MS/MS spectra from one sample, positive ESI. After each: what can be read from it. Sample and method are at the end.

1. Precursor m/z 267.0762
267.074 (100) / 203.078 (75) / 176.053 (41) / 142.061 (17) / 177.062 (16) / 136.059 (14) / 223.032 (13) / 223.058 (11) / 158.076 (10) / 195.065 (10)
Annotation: Tentative composition C10H16N2NaO3S+. A better scan would help confirm this. Retention time: 0.4 min.
Possible structures for C10H16N2O3S [M+Na]+ (probability): Cyclo(L-Pro-OMet), C[S+]([O-])CCC1NC(=O)C2CCCN2C1=O (26%); something else (74%)
Peaks: 267.074: C10H16N2NaO3S+ (precursor); 203.078: C9H12N2NaO2+ (loss of CH4OS); 177.062: C7H10N2NaO2+ (loss of C3H6OS); 176.053: C10H10NS+ (loss of H6NNaO3); 142.061: C8H9NNa+

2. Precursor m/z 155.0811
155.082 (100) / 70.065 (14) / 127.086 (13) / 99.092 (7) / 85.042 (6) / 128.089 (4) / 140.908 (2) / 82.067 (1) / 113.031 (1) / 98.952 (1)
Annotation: Likely Cyclo-prolylglycine, O=C1NCC(=O)N2CCCC12 or a close isomer (C7H10N2O2, [M+H]+). Class: Carboxylic acids and derivatives. A better scan would help confirm this. Retention time: 0.5 min.
Possible structures for C7H10N2O2 [M+H]+ (probability): Cyclo-prolylglycine, O=C1NCC(=O)N2CCCC12 (86%); something else (14%)
Peaks: 155.082: C7H11N2O2+ (precursor); 127.086: C6H11N2O+ (loss of CO); 99.092: C5H11N2+ (loss of C2O2); 70.065: C4H8N+ (loss of C3H3NO2)

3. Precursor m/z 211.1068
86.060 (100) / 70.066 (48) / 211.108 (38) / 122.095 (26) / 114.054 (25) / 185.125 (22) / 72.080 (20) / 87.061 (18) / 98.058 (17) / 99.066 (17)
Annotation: Likely formula C10H14N2O3 ([M+H]+, ion C10H15N2O3+). Retention time: 0.5 min.
Possible structures for C10H14N2O3 [M+H]+ (probability): Cyclic-Pro-hyp, O=C1C2CC(O)CN2C(=O)C2CCCN12 (38%); Pelopurin A, O=C1C2CCCN2C(=O)C2(O)CCCN12 (8%); something else (54%)
Peaks: 211.108: C10H15N2O3+ (precursor); 122.095: C8H12N+ (loss of C2H3NO3); 114.054: C5H8NO2+ (loss of C5H7NO); 98.058: C5H8NO+; 86.060: C4H8NO+; 72.080: C4H10N+; 70.066: C4H8N+

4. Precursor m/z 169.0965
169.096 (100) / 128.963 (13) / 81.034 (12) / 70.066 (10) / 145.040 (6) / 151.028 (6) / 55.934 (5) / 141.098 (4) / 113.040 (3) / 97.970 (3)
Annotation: Tentative composition C8H13N2O2+. A better scan would help confirm this. Retention time: 0.6 min.

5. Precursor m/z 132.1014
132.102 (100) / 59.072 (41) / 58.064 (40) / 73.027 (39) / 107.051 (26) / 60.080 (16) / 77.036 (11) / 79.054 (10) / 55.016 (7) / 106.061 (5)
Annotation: Likely formula C6H13NO2 ([M+H]+, ion C6H14NO2+). Retention time: 0.8 min.
Possible structures for C6H13NO2 [M+H]+ (probability): Beta-alanine betaine, C[N+](C)(C)CCC(=O)[O-] (54%); something else (46%)
Peaks: 132.102: C6H14NO2+ (precursor); 79.054: C6H7+ (loss of 2 H2O + NH3); 73.027: C3H5O2+ (loss of C3H9N); 60.080: C3H10N+ (loss of C3H4O2); 58.064: C3H8N+ (loss of C3H6O2); 55.016: C3H3O+ (loss of C3H11NO)

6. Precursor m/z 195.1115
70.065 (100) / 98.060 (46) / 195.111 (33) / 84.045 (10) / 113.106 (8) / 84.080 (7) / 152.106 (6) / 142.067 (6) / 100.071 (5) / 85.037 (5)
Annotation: [M+H]+ of C10H14N2O2; a weak lead is O=C1C2CCCN2C(=O)C2CCCN12 or something close to it. Retention time: 0.9 min.
Possible structures for C10H14N2O2 [M+H]+ (probability): O=C1C2CCCN2C(=O)C2CCCN12 (63%); something else (37%)
Peaks: 195.111: C10H15N2O2+ (precursor); 152.106: C9H14NO+ (loss of HNCO); 113.106: C6H13N2+ (loss of C4H2O2); 98.060: C5H8NO+ (loss of C5H7NO); 84.080: C5H10N+; 84.045: C4H6NO+; 70.065: C4H8N+

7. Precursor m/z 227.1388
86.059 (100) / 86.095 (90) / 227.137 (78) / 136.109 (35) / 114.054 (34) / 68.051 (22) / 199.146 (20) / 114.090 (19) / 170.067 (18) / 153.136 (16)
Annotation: Likely cyclo(L-Leu-L-4-Hyp), CC(C)CC1NC(=O)C2CC(O)CN2C1=O or a close isomer (C11H18N2O3, [M+H]+). Class: Carboxylic acids and derivatives. Retention time: 0.9 min.
Possible structures for C11H18N2O3 [M+H]+ (probability): cyclo(L-Leu-L-4-Hyp), CC(C)CC1NC(=O)C2CC(O)CN2C1=O (47%); CCC(C)C1NC(=O)C2CC(O)CN2C1=O (4%); CC(C)CC1NC(=O)C2C(O)CCN2C1=O (4%); something else (45%)
Peaks: 227.137: C11H19N2O3+ (precursor); 114.090: C6H12NO+; 114.054: C5H8NO2+; 86.095: C5H12N+; 86.059: C4H8NO+; 68.051: C4H6N+

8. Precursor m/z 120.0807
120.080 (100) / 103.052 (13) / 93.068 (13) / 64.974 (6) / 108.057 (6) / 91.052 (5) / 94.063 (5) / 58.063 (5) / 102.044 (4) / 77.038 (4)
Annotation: The ion is C8H10N+. Retention time: 1.1 min.

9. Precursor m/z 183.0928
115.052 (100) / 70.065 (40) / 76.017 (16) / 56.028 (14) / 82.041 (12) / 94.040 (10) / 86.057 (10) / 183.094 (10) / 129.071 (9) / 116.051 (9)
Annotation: Likely formula C12H10N2 ([M+H]+, ion C12H11N2+). A better scan would help confirm this. Retention time: 1.1 min.
Possible structures for C12H10N2 [M+H]+ (probability): Harman, Cc1nccc2c1[nH]c1ccccc12 (15%); something else (85%)
Peaks: 129.071: C10H9+ (loss of C2H2N2); 115.052: C9H7+ (loss of C3H4N2)

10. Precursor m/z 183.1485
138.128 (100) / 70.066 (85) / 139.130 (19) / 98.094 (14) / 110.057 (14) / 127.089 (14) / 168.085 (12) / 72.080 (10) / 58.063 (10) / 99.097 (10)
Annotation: The ion is C10H19N2O+. Class: Carboxylic acids and derivatives. A better scan would help confirm this. Retention time: 1.2 min.
Peaks: 138.128: C9H16N+ (loss of CH3NO); 72.080: C4H10N+; 70.066: C4H8N+

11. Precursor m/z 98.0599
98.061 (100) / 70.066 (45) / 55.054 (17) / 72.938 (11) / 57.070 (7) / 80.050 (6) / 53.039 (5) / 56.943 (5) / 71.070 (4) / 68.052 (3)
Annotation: Likely formula C5H7NO ([M+H]+, ion C5H8NO+). Retention time: 1.2 min.
Possible structures (probability): 3,4-dihydro-2H-pyrrole-5-carbaldehyde, O=CC1=NCCC1 as [M+H]+ (12%); Proline, O=C(O)C1CCCN1 as [M+H-H2O]+ (6%); 5-methyl-6H-1,3-oxazine, CC1=CN=COC1 as [M+H]+ (3%); something else (79%)
Peaks: 98.061: C5H8NO+ (precursor); 80.050: C5H6N+ (loss of H2O); 70.066: C4H8N+ (loss of CO); 55.054: C4H7+ (loss of HNCO); 53.039: C4H5+ (loss of CH3NO)

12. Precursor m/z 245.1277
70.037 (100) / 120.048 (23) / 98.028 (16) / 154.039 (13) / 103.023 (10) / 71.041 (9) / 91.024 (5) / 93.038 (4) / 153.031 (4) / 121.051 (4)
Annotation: Tentative composition C14H17N2O2+. A better scan would help confirm this. Much of the strong signal is not assigned to this ion. Retention time: 1.3 min.

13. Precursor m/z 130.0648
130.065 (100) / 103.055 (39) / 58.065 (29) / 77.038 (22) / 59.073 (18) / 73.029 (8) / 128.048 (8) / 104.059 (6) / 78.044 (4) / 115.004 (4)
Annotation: The ion is C9H8N+. Retention time: 1.3 min.

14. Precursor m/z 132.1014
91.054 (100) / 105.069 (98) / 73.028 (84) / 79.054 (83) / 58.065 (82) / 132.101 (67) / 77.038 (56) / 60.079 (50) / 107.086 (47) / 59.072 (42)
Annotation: The ion is C6H14NO2+. Retention time: 1.4 min.

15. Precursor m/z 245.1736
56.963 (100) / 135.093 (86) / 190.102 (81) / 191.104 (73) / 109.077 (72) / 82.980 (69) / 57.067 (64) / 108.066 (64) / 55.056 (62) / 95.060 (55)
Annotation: Fragments with one fitting formula: 109.077 C6H9N2+. Retention time: 1.4 min.

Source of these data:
Species: Antarctic bacteria
Acquired on: Agilent QTOF
Study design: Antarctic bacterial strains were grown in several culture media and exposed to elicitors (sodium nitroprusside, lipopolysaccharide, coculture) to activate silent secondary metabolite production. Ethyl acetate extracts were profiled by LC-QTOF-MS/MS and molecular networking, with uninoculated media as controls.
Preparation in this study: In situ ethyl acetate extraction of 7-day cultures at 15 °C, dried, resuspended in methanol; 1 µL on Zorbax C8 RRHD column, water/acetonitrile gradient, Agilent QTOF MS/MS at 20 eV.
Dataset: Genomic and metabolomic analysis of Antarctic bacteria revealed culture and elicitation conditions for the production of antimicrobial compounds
Keywords: Metabolome, Antarctic, Bacteria
Repository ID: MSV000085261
